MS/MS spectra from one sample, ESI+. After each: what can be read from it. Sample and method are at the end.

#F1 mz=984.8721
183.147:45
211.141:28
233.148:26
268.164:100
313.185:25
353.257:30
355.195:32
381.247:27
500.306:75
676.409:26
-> Not annotated. It comes off at 274 s.

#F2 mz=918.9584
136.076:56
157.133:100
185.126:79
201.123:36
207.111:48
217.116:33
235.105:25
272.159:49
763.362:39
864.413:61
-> Fragments with one fitting formula: 136.076 C8H10NO+. It comes off at 299 s.

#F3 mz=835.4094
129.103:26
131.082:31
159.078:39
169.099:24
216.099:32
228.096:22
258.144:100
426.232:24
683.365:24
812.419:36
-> Fragments with one fitting formula: 129.103 C6H13N2O+. It comes off at 289 s.

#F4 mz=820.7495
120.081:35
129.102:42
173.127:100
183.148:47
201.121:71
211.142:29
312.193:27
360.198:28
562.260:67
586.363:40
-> Fragments with one fitting formula: 120.081 C8H10N+. It comes off at 277 s.

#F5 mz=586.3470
104.108:16
125.000:3
184.072:100 C5H15NO4P+
185.076:8
525.255:5
526.260:3
558.008:4
568.338:12 C30H51NO7P+ (loss of H2O)
569.337:3
584.326:5
-> Likely the lipid PC 22:4 (C30H52NO8P, [M+H]+). A better scan would help confirm this. It comes off at 337 s.

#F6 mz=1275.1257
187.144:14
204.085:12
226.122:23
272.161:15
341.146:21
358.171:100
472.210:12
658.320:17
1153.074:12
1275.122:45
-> Unknown. It comes off at 288 s.

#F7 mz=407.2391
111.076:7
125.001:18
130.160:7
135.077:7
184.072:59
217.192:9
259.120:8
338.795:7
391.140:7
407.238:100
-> Fragments with one fitting formula: 130.160 C8H20N+. It comes off at 353 s.

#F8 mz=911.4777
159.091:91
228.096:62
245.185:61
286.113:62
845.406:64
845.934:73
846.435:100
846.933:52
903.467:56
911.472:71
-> Fragments with one fitting formula: 159.091 C10H11N2+. It comes off at 259 s.

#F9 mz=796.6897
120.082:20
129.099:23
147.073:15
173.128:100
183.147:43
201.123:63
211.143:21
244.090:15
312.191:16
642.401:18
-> No annotation. It comes off at 279 s.

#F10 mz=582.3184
86.097:3
104.107:13 C5H14NO+
184.072:100
399.248:7
523.241:26 C25H41NaO8P+ (loss of C3H9N)
524.244:6
548.313:3
566.322:24
567.325:6
582.322:3
-> Tentative composition C28H50NNaO8P+. It comes off at 328 s.

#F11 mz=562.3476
102.093:2
104.108:15
124.998:4
129.068:2
184.072:100 C5H15NO4P+
185.075:3
258.114:4
437.166:2
542.319:3
544.338:12 C28H51NO7P+ (loss of H2O)
-> Ion C28H53NO8P+, likely [M+H]+ of C28H52NO8P; structure open. Class: Glycerophospholipids. A better scan would help confirm this. It comes off at 337 s.

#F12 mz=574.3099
104.108:15 C5H14NO+
110.073:7
120.081:12 C8H10N+
146.980:10 C3HNO6+•
184.071:31
391.246:33
513.214:6
515.237:100 C23H41NaO9P+ (loss of C3H9N)
516.241:31
517.246:6
-> A weak lead: PC 18:1;O, C26H50NO9P, [M+Na]+. It comes off at 289 s.

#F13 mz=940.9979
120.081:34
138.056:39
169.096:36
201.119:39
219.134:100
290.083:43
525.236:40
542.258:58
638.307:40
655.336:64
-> Fragments with one fitting formula: 138.056 C7H8NO2+, 120.081 C8H10N+. It comes off at 313 s.

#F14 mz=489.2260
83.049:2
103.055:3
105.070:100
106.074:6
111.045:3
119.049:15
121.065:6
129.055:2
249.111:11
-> Fragments with one fitting formula: 121.065 C8H9O+, 105.070 C8H9+. It comes off at 317 s.

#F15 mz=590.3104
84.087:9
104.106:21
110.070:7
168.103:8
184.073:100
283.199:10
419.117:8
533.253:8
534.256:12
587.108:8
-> Fragments with one fitting formula: 104.106 C5H14NO+. It comes off at 288 s.

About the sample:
Organism or sample type: Mus musculus
MS platform: impact
Health: colorectal cancer
Extract: methanol-water (1:1)
Method: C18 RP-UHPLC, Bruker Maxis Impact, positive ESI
Material: caecum tissue
Project: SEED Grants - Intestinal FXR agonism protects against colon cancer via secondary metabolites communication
Tags: SEED Grants, Mouse, GNPS, Metabolomics
